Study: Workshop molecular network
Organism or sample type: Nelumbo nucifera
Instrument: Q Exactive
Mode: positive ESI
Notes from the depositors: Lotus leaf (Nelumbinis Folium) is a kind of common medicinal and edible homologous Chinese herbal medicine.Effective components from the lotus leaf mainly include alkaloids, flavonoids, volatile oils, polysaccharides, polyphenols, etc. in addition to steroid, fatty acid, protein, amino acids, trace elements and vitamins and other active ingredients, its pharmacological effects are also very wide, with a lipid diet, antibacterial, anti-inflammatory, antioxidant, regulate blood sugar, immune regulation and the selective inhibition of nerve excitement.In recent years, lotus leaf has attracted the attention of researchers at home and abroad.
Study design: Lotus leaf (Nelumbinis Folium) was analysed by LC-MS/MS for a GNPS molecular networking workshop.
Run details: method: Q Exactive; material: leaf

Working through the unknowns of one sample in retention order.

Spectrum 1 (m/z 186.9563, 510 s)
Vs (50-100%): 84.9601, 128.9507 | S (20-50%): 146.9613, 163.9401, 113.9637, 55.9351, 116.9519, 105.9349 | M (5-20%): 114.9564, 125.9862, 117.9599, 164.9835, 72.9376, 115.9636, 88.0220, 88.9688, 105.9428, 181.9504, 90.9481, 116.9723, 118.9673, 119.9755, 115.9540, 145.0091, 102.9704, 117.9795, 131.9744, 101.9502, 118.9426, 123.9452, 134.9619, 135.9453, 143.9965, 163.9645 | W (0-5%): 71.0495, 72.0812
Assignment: Reads as inorganic or metal-containing ion. Estimated probability 0.80.

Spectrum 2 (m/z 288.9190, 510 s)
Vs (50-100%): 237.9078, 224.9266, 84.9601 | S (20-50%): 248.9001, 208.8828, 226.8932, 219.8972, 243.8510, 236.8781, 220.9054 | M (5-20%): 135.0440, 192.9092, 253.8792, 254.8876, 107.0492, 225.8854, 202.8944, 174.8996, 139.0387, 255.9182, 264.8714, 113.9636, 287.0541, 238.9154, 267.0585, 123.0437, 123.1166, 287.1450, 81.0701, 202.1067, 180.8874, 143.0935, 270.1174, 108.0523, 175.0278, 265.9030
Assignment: Reads as inorganic or metal-containing ion. Estimated probability 0.80.

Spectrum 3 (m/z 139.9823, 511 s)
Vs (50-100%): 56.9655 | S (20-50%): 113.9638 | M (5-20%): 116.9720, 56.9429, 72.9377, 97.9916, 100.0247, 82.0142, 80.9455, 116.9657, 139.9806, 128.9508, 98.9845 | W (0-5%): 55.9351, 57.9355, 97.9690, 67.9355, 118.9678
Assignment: Reads as inorganic or metal-containing ion. Estimated probability 0.80.

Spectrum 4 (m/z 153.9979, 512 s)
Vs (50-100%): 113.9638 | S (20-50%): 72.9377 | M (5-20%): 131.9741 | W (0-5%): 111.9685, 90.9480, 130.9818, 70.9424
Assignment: Reads as inorganic or metal-containing ion. Estimated probability 0.80.

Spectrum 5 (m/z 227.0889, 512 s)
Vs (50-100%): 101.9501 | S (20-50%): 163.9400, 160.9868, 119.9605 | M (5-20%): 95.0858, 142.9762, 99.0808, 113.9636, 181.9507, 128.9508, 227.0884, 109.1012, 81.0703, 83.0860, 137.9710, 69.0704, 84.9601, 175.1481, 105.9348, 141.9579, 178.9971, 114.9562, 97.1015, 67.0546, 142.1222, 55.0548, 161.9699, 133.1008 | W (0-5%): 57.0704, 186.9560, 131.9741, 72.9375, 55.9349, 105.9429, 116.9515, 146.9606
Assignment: Ion formula probably C9H16NaO5+. This spectrum alone may not be enough to confirm it. Much of the strong signal is not assigned to this ion.

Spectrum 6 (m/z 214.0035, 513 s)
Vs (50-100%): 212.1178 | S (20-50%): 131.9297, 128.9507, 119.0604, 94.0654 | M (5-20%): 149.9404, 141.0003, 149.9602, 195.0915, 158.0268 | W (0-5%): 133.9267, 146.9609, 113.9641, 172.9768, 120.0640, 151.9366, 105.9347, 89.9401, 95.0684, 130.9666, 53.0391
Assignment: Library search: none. Formula: undetermined.

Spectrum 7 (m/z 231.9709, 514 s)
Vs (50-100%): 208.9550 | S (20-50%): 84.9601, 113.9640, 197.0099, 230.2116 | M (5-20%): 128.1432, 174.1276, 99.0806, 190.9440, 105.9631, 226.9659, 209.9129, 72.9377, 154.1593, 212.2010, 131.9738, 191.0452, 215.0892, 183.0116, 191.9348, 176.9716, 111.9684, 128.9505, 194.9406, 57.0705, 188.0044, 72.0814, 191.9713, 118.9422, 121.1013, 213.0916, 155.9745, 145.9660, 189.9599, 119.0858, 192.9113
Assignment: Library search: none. Formula: undetermined.

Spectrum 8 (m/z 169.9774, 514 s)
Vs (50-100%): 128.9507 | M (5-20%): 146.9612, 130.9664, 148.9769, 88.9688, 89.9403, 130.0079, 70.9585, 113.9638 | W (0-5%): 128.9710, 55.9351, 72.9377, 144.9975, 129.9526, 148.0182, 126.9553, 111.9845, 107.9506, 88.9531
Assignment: Reads as inorganic or metal-containing ion. Estimated probability 0.80.
